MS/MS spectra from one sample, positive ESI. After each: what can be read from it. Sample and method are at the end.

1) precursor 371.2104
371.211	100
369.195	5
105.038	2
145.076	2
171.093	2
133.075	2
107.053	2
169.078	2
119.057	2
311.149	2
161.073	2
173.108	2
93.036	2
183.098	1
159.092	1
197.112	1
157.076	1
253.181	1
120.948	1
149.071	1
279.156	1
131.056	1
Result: By mass alone: 145.076 C9H9N2+. No confident formula. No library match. Retention time: 242 s.

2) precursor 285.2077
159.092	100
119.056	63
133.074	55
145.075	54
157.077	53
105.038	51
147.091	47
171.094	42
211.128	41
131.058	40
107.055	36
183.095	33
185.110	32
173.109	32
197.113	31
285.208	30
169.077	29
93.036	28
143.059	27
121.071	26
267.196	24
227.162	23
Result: Mass differences fit H2O to 267.196. No confident formula. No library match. Retention time: 248 s.

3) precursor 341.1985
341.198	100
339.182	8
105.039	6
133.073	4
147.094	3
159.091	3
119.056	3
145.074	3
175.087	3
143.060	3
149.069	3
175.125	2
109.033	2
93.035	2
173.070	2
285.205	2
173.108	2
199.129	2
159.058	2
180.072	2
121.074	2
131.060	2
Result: No confident formula. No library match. Retention time: 242 s.

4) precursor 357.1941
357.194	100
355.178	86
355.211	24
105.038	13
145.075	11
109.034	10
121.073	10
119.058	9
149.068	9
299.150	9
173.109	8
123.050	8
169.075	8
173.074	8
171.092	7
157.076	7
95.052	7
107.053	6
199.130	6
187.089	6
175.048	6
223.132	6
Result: Ranked ion formulas (unconfirmed): C17H30N2O4P+ 0.52. If right, neutral C17H29N2O4P, [M+H]+. Assuming C17H30N2O4P+: fragments: 169.075 C11H9N2+, 145.075 C9H9N2+. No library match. Retention time: 239 s.

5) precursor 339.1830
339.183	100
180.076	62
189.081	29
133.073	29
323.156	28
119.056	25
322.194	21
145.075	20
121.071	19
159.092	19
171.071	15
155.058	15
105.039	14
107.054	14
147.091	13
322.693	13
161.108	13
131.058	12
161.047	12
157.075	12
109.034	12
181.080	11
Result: No confident formula. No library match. Retention time: 246 s.

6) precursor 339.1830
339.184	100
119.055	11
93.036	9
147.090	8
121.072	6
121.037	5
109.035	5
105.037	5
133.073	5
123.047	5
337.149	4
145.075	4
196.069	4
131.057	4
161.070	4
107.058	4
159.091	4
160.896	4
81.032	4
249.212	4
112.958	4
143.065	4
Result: No confident formula. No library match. Retention time: 239 s.

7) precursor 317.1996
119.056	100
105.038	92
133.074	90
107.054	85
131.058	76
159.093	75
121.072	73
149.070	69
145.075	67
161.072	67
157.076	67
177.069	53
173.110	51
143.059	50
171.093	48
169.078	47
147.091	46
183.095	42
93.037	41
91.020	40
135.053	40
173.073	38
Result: No confident formula. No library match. Retention time: 252 s.

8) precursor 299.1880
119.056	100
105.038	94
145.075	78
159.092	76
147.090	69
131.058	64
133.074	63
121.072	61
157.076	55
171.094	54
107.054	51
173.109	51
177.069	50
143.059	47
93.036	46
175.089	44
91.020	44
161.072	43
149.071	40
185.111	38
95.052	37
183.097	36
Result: No confident formula. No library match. Retention time: 246 s.

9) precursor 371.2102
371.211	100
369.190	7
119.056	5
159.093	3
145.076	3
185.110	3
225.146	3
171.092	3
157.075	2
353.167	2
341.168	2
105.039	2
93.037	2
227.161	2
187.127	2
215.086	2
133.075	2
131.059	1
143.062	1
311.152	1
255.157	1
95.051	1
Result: By mass alone: 171.092 C11H11N2+, 145.076 C9H9N2+. No confident formula. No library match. Retention time: 241 s.

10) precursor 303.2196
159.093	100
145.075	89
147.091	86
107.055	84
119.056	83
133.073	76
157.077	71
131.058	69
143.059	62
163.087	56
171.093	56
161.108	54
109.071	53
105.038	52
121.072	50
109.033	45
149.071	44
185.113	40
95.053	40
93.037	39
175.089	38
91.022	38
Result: No confident formula. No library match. Retention time: 243 s.

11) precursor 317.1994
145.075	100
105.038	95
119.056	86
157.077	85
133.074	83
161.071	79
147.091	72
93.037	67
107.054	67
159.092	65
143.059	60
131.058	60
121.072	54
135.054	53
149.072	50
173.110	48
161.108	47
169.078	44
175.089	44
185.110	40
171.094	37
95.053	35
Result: By mass alone: 161.108 C10H13N2+. No confident formula. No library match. Retention time: 242 s.

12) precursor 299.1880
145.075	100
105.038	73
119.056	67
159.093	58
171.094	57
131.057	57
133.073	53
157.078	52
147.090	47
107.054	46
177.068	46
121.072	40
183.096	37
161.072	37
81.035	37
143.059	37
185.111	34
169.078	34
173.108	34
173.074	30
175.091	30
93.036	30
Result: No confident formula. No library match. Retention time: 243 s.

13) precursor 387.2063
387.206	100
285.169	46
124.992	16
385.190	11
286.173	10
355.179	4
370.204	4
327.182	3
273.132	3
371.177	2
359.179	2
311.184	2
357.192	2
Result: Ranked ion formulas (unconfirmed): C16H37O6P2+ 0.25. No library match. Retention time: 250 s.

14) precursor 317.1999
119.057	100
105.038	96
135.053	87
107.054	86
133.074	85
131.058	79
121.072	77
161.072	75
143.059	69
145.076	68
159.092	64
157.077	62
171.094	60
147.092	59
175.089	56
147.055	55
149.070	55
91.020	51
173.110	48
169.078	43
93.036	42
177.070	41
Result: By mass alone: 145.076 C9H9N2+. No confident formula. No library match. Retention time: 239 s.

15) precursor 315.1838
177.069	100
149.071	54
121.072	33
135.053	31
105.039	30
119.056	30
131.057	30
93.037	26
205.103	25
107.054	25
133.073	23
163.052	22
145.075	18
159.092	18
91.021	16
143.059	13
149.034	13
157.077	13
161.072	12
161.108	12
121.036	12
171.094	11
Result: No confident formula. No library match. Retention time: 248 s.

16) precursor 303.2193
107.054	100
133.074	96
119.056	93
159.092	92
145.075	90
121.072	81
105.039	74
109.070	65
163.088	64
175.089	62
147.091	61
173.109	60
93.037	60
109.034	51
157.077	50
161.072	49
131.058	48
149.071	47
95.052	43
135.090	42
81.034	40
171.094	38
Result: No confident formula. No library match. Retention time: 247 s.

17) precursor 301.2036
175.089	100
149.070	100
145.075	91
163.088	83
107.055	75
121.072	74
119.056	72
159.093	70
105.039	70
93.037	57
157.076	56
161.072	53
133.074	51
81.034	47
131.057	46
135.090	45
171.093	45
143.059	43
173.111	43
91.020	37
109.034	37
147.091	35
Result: No confident formula. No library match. Retention time: 252 s.

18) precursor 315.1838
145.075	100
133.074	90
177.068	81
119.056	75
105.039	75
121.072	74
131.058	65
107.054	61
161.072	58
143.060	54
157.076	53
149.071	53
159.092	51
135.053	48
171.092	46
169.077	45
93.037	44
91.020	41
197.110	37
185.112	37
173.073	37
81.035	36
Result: By mass alone: 171.092 C11H11N2+. No confident formula. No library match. Retention time: 244 s.

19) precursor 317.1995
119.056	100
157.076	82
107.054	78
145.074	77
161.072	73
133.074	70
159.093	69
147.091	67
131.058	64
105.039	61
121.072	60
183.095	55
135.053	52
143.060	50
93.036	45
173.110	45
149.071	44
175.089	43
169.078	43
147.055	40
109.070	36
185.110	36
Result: No confident formula. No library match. Retention time: 241 s.

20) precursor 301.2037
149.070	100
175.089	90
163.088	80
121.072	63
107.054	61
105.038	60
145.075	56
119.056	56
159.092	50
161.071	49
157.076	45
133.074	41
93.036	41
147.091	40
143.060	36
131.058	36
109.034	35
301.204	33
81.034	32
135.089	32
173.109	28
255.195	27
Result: No confident formula. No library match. Retention time: 250 s.

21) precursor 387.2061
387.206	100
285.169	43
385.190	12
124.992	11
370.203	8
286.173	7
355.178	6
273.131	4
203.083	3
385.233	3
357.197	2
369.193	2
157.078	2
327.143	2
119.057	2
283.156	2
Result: Mass differences fit CH4O to 355.178. Ranked ion formulas (unconfirmed): C16H37O6P2+ 0.56. If right, neutral C16H36O6P2, [M+H]+. Assuming C16H37O6P2+: fragment formulas: 355.178 C15H33O5P2+, 203.083 C9H16O3P+. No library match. Retention time: 249 s.

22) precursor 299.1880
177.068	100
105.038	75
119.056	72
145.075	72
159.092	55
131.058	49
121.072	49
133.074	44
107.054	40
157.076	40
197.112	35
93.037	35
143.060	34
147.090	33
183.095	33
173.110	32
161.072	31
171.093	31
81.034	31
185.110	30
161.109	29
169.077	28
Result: By mass alone: 143.060 C9H7N2+, 81.034 C5H5O+. No confident formula. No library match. Retention time: 244 s.

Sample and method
Source: Sarcophyton glaucum
Acquired on: maXis
Preparation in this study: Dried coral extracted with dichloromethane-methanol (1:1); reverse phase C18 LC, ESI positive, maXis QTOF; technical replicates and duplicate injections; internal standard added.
Run details: strain: S. glaucum clade D; extract: dichloromethane-methanol (1:1); latitude and longitude as deposited: 7.26 N, 134.52 E; method: C18 reverse phase, ESI positive, maXis; setting: Short Drop-Off, outer slope; material: soft coral crude extract
Title: Sarcophyton coral samples from Palau
MassIVE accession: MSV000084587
